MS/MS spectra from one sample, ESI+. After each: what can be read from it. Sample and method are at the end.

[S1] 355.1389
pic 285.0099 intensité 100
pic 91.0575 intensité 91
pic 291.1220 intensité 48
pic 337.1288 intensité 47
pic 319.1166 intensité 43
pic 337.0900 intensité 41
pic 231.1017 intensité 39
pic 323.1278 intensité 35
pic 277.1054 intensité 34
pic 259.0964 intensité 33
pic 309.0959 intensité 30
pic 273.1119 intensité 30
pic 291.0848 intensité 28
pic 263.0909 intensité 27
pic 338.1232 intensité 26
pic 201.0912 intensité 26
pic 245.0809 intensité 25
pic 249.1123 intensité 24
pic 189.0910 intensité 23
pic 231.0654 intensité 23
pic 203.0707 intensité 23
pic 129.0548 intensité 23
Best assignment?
Likely formula C17H22O8 ([M+H]+, ion C17H23O8+). Confidence 0.93. Eluted at 634 s.
Fragment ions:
129.0548 = C6H9O3+
189.0910 = C12H13O2+
201.0912 = C13H13O2+
203.0707 = C12H11O3+
231.1017 = C14H15O3+
245.0809 = C14H13O4+
249.1123 = C14H17O4+
259.0964 = C15H15O4+ (loss of C2H8O4)
263.0909 = C14H15O5+ (loss of C3H8O3)
273.1119 = C16H17O4+ (loss of CH6O4)
337.1288 = C17H21O7+ (loss of H2O)

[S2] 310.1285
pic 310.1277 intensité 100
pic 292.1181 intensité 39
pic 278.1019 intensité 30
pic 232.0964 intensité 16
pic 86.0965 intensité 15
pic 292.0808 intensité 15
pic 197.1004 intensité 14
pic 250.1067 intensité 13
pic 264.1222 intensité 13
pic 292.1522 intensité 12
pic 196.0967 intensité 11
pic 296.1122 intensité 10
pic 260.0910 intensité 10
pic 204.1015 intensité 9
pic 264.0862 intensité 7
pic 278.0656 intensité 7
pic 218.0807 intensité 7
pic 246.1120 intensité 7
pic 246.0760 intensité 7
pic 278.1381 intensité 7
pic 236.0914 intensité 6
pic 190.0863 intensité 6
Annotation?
Likely formula C15H19NO6 ([M+H]+, ion C15H20NO6+). Confidence 0.83. Eluted at 635 s.
Fragment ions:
86.0965 = C5H12N+
190.0863 = C11H12NO2+
196.0967 = C10H14NO3+
204.1015 = C12H14NO2+
218.0807 = C12H12NO3+ (loss of C3H8O3)
232.0964 = C13H14NO3+ (loss of C2H6O3)
236.0914 = C12H14NO4+ (loss of C3H6O2)
246.0760 = C13H12NO4+ (loss of C2H8O2)
246.1120 = C14H16NO3+ (loss of CH2O2 + H2O)
250.1067 = C13H16NO4+ (loss of C2H4O2)
260.0910 = C14H14NO4+ (loss of CH6O2)
264.0862 = C13H14NO5+ (loss of C2H6O)
278.1019 = C14H16NO5+ (loss of CH4O)
292.1181 = C15H18NO5+ (loss of H2O)
310.1277 = precursor

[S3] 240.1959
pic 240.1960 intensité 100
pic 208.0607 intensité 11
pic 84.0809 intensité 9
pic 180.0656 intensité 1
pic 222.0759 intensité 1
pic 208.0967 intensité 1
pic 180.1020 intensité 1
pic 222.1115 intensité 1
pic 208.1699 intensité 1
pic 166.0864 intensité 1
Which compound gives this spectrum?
The ion is C14H26NO2+. This ion alone may not settle the call. Eluted at 635 s.

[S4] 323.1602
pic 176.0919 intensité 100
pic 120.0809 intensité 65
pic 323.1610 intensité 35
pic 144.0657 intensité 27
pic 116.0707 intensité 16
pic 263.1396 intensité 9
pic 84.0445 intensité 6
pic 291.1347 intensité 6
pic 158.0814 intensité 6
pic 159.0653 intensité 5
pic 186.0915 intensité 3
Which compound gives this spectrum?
[M+H]+ of C16H22N2O5; probably COC(=O)CCC(NC(=O)C(N)Cc1ccccc1)C(=O)OC or a near isomer. Class: Carboxylic acids and derivatives. Confidence 0.72. Eluted at 636 s.
Fragment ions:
84.0445 = C4H6NO+
116.0707 = C5H10NO2+
120.0809 = C8H10N+
144.0657 = C6H10NO3+
158.0814 = C7H12NO3+
159.0653 = C7H11O4+
176.0919 = C7H14NO4+
263.1396 = C14H19N2O3+ (loss of C2H4O2)
291.1347 = C15H19N2O4+ (loss of CH4O)
323.1610 = precursor
Candidates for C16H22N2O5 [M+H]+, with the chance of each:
COC(=O)CCC(NC(=O)C(N)Cc1ccccc1)C(=O)OC (0.72)
something else (0.28)

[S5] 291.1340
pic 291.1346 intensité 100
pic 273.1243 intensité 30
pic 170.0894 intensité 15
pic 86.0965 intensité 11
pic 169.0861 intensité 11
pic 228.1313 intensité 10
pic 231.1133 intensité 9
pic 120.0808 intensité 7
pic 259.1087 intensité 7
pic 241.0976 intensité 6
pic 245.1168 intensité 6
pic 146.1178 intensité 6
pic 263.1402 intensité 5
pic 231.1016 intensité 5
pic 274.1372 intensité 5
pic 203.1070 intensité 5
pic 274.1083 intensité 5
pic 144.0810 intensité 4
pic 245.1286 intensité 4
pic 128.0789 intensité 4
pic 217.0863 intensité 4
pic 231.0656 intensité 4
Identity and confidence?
Likely formula C15H18N2O4 ([M+H]+, ion C15H19N2O4+). Confidence 0.83. Eluted at 637 s.
Fragment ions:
86.0965 = C5H12N+
120.0808 = C8H10N+
144.0810 = C10H10N+
169.0861 = C9H13O3+
203.1070 = C13H15O2+ (loss of C2H4N2O2)
217.0863 = C13H13O3+ (loss of C2H6N2O)
231.0656 = C13H11O4+ (loss of C2H8N2)
231.1016 = C14H15O3+ (loss of CH4N2O)
231.1133 = C13H15N2O2+ (loss of C2H4O2)
241.0976 = C14H13N2O2+ (loss of CH6O2)
245.1286 = C14H17N2O2+ (loss of CH2O2)
259.1087 = C14H15N2O3+ (loss of CH4O)
263.1402 = C14H19N2O3+ (loss of CO)
273.1243 = C15H17N2O3+ (loss of H2O)
274.1083 = C15H16NO4+ (loss of NH3)
291.1346 = precursor

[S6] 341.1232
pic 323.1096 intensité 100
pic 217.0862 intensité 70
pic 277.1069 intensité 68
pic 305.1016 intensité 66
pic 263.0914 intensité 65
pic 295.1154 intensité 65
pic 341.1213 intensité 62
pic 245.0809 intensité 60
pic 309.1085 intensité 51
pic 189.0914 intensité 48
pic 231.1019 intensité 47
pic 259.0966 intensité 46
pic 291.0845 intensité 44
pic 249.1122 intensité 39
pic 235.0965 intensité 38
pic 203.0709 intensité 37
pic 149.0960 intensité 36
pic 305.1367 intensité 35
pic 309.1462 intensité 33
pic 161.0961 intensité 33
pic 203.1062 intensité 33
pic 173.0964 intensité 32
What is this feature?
Losses from the precursor: 2 H2O to 305.1016, CH2O2 + H2O to 277.1069. Small ions: 149.0960 C10H13O+. No confident formula. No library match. Eluted at 638 s.

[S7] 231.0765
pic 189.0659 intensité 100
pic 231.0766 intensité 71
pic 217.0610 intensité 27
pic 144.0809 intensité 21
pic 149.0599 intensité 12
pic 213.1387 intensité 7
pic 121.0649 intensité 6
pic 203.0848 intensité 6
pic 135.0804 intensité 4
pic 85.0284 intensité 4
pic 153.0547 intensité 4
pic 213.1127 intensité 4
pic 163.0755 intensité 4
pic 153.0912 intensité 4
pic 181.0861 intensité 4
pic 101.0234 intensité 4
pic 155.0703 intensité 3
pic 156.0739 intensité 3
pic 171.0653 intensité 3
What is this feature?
Likely formula C12H10N2O3 ([M+H]+, ion C12H11N2O3+). Confidence 0.85. Eluted at 639 s.
Fragment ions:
85.0284 = C4H5O2+
121.0649 = C8H9O+
135.0804 = C9H11O+ (loss of C3N2O2)
144.0809 = C10H10N+ (loss of C2HNO3)
149.0599 = C9H9O2+ (loss of C3H2N2O)
189.0659 = C10H9N2O2+ (loss of C2H2O)
217.0610 = C11H9N2O3+ (loss of CH2)
231.0766 = precursor

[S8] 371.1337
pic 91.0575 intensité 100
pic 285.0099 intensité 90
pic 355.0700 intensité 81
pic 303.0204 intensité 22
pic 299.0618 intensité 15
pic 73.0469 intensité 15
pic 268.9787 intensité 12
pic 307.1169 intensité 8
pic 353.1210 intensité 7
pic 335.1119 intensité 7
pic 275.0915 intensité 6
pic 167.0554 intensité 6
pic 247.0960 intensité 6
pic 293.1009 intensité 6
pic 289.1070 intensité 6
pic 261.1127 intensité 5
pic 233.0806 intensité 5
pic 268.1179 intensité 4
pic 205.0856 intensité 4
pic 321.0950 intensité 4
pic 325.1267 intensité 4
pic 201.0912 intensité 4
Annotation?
Reads as siloxane background ion. Confidence 0.95. Eluted at 639 s.

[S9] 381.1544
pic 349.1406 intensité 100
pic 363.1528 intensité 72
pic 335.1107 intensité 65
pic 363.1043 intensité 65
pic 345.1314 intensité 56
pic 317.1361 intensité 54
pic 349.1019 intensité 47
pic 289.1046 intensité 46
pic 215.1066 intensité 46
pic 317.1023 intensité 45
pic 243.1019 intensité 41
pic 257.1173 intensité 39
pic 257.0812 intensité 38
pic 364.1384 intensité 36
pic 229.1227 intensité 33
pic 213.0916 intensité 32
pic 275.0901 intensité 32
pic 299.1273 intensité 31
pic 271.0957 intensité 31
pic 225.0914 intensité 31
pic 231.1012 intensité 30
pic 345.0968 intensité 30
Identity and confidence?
Likely formula C19H24O8 ([M+H]+, ion C19H25O8+). Confidence 0.91. Eluted at 640 s.
Fragment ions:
213.0916 = C14H13O2+
215.1066 = C14H15O2+
229.1227 = C15H17O2+
231.1012 = C14H15O3+
243.1019 = C15H15O3+
257.1173 = C16H17O3+
299.1273 = C18H19O4+ (loss of CH6O4)
317.1023 = C17H17O6+ (loss of C2H8O2)

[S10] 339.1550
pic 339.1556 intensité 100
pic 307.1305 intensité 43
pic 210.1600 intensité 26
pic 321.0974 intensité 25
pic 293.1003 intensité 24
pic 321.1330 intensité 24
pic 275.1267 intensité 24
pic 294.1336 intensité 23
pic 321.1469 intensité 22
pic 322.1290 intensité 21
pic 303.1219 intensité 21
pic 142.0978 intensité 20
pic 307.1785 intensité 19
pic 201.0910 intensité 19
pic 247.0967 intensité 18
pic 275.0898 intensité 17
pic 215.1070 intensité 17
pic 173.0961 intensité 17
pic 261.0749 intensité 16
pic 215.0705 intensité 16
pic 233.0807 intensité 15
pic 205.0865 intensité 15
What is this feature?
The ion is C16H23N2O6+. This ion alone may not settle the call. Confidence 0.95. Eluted at 640 s.
Fragment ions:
173.0961 = C12H13O+
201.0910 = C13H13O2+
205.0865 = C12H13O3+
215.0705 = C13H11O3+
215.1070 = C14H15O2+
233.0807 = C13H13O4+
247.0967 = C14H15O4+ (loss of C2H8N2O2)
294.1336 = C15H20NO5+ (loss of CH3NO)
322.1290 = C16H20NO6+ (loss of NH3)
339.1556 = precursor

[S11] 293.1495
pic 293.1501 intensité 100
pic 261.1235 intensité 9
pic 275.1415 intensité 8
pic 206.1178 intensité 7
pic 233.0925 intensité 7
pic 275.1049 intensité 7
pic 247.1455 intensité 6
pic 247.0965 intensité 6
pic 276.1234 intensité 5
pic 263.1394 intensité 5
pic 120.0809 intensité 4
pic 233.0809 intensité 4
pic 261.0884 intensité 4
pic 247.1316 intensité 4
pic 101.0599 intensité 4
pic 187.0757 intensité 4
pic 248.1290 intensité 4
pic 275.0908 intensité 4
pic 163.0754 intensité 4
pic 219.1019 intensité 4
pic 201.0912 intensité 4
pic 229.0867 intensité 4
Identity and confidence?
Tentative composition C15H21N2O4+. Confidence 0.79. Eluted at 641 s.
Fragment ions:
101.0599 = C5H9O2+
120.0809 = C8H10N+
163.0754 = C10H11O2+
187.0757 = C12H11O2+
201.0912 = C13H13O2+ (loss of C2H8N2O2)
206.1178 = C12H16NO2+ (loss of C3H5NO2)
219.1019 = C13H15O3+ (loss of C2H6N2O)
229.0867 = C14H13O3+ (loss of CH8N2O)
233.0809 = C13H13O4+ (loss of C2H8N2)
233.0925 = C12H13N2O3+ (loss of C3H8O)
247.0965 = C14H15O4+ (loss of CH6N2)
248.1290 = C14H18NO3+ (loss of CH3NO)
261.1235 = C14H17N2O3+ (loss of CH4O)
263.1394 = C14H19N2O3+ (loss of CH2O)
276.1234 = C15H18NO4+ (loss of NH3)
293.1501 = precursor

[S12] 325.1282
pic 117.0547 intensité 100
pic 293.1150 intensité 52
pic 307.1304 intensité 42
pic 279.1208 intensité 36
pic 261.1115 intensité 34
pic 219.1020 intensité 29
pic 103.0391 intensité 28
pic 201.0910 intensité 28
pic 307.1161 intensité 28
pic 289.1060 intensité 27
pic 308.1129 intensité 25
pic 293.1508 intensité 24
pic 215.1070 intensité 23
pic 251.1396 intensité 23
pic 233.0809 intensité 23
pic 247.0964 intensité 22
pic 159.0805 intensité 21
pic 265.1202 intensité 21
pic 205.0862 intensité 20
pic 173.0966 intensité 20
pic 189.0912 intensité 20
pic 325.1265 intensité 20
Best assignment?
Likely formula C16H20O7 ([M+H]+, ion C16H21O7+). Confidence 0.85. Eluted at 642 s.
Fragment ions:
103.0391 = C4H7O3+
117.0547 = C5H9O3+
159.0805 = C11H11O+
173.0966 = C12H13O+
189.0912 = C12H13O2+
201.0910 = C13H13O2+
205.0862 = C12H13O3+
215.1070 = C14H15O2+
219.1020 = C13H15O3+
233.0809 = C13H13O4+ (loss of C3H8O3)
247.0964 = C14H15O4+ (loss of C2H6O3)
261.1115 = C15H17O4+ (loss of CH2O2 + H2O)
325.1265 = precursor

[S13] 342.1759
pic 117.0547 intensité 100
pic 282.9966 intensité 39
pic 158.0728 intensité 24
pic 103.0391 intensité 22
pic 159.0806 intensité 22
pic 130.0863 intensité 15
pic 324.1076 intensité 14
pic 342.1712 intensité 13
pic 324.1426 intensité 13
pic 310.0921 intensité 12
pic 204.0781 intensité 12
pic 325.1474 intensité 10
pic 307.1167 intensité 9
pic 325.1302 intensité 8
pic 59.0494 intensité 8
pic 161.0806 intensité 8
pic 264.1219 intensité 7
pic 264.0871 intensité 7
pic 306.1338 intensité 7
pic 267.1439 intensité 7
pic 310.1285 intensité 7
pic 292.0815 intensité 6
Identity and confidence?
Tentatively COC(=O)COCCOCCOCCOCCOCC(=O)O (C13H24O9, [M+NH4]+). This scan alone may not settle the call. Confidence 0.54. Eluted at 642 s.
Fragment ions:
59.0494 = C3H7O+
103.0391 = C4H7O3+
117.0547 = C5H9O3+
158.0728 = C11H10O+•
159.0806 = C11H11O+
161.0806 = C7H13O4+
267.1439 = C11H23O7+ (loss of C2H5NO2)
Candidates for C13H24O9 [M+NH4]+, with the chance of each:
COC(=O)COCCOCCOCCOCCOCC(=O)O (0.54)
something else (0.46)

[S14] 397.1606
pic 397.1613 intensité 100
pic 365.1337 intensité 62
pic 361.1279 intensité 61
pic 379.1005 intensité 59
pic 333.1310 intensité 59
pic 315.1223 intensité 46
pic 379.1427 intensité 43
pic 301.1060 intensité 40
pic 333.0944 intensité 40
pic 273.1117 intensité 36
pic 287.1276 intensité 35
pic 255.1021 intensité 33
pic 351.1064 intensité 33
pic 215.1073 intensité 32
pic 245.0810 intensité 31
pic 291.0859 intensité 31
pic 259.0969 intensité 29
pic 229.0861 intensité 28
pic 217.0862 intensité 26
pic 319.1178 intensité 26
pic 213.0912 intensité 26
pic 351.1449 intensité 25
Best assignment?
Probably not a sample metabolite as such: calcium adduct ion, CaC12H32NO9Na+. Confidence 0.69. Eluted at 643 s.

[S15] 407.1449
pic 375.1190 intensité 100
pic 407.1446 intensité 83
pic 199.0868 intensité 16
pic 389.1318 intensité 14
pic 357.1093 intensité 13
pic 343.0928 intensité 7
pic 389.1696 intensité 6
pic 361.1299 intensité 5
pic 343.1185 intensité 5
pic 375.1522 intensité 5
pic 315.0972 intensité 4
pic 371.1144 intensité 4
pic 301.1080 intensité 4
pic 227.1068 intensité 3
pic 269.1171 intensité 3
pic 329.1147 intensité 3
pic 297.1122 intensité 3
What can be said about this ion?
Tentative composition C19H23N2O8+. This ion alone may not settle the call. Confidence 0.70. Eluted at 644 s.
Fragment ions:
199.0868 = C12H11N2O+
315.0972 = C16H15N2O5+ (loss of C3H8O3)
343.0928 = C17H15N2O6+ (loss of C2H8O2)
357.1093 = C18H17N2O6+ (loss of CH6O2)
375.1190 = C18H19N2O7+ (loss of CH4O)
407.1446 = precursor

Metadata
Source given for the study: environmental samples
Extract: PPL solid-phase extraction
Material: algae extract 45% in marine DOM
Method: laboratory 24
Study: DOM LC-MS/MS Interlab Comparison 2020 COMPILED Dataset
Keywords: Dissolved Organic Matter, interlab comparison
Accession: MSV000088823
